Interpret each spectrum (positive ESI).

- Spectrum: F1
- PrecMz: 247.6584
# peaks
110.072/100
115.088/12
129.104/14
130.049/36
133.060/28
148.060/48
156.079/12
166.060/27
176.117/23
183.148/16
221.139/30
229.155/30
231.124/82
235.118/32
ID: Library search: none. Formula: undetermined. Retention 1.1 min.

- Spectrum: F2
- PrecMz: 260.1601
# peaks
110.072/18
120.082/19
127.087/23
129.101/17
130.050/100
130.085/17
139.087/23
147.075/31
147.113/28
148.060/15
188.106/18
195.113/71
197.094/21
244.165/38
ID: C11H22N3O4+; most likely C11H21N3O4 as [M+H]+. No structure assigned. This scan alone may not settle the call. Retention 1.2 min.

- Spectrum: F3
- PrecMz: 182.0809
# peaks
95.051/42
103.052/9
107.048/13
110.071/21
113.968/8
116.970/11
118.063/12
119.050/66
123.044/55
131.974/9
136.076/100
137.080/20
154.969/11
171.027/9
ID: [M+H]+ of C9H11NO3; best candidate, uncertain: Tyrosine, NC(Cc1ccc(O)cc1)C(=O)O. The call may need more than this one scan. Retention 1.3 min.
Candidates for C9H11NO3 [M+H]+, with the chance of each: Tyrosine, NC(Cc1ccc(O)cc1)C(=O)O (0.62); other (0.38)

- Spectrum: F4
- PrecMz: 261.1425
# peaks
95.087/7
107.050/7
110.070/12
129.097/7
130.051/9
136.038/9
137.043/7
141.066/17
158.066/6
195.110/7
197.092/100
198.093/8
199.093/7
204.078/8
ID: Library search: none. Formula: undetermined. Retention 1.4 min.

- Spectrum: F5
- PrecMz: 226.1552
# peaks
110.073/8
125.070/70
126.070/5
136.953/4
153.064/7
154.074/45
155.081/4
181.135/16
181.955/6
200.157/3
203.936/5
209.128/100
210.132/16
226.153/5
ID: Best ion formula, uncertain: C11H20N3O2+. This scan alone may not settle the call. Retention 1.5 min.

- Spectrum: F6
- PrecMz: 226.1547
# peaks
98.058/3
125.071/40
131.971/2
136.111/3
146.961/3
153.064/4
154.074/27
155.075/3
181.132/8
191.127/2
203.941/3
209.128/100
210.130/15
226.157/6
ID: Best ion formula, uncertain: C11H20N3O2+. This scan alone may not settle the call. Retention 1.6 min.

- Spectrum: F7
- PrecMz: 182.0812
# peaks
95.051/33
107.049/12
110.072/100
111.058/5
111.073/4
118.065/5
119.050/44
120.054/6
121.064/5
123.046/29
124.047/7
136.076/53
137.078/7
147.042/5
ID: Best ion formula, uncertain: C9H12NO3+. This scan alone may not settle the call. Retention 1.6 min.
Candidates for C9H11NO3 [M+H]+, with the chance of each: Tyrosine, NC(Cc1ccc(O)cc1)C(=O)O (0.15); o-Tyrosine, NC(Cc1ccccc1O)C(=O)O (0.03); other (0.82)

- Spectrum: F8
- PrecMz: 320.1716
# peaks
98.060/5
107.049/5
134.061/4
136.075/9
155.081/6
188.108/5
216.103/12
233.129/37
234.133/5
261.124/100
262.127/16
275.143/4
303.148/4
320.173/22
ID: Fragment formulas: 261.124 C14H17N2O3+, 233.129 C13H17N2O2+, 216.103 C13H14NO2+. [M+H]+ of C15H21N5O3; a weak lead is N=C(N)NCCCC1NC(=O)C(Cc2ccc(O)cc2)NC1=O or something close to it. Retention 1.7 min.
Candidates for C15H21N5O3 [M+H]+, with the chance of each: N=C(N)NCCCC1NC(=O)C(Cc2ccc(O)cc2)NC1=O (0.67); other (0.33)

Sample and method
Organism or sample type: Staphylococcus aureus
Instrument: maXis
Run details: strain: JE2; medium: BHI with XAD16; treatment: monoculture; material: culture XAD16 extract; extract: methanol-water (4:1); setting: anaerobic; method: C18 reversed phase, maXis Q-TOF, ESI positive
Title: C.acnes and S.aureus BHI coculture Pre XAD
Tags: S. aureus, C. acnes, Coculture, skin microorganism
